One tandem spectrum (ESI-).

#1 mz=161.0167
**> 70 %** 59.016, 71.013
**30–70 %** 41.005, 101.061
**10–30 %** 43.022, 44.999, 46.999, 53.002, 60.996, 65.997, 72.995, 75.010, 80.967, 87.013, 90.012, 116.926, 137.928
No annotation. Retention 262 s.

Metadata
Source: Haliotis discus hannai
Mass spectrometer: ABI Sciex 5600 TripleTOF
Preparation in this study: Hepatopancreas of three pooled abalones ground in liquid nitrogen, extracted with methanol:acetonitrile:water 2:2:1, dried and reconstituted; HILIC UHPLC (BEH Amide) on TripleTOF 6600, positive and negative mode.
Study design: Juvenile Pacific abalone were acclimated at 10 °C or 30 °C for 62 days, then exposed to acute 31 °C heat stress. Hepatopancreas metabolomes were compared before and after heat exposure to study metabolic adaptation to heat.
Treatment: 31 °C acute heat for 3 hours
Material: hepatopancreas
Method: negative ion mode, HILIC
Acclimation: 30 °C for 62 days
Study: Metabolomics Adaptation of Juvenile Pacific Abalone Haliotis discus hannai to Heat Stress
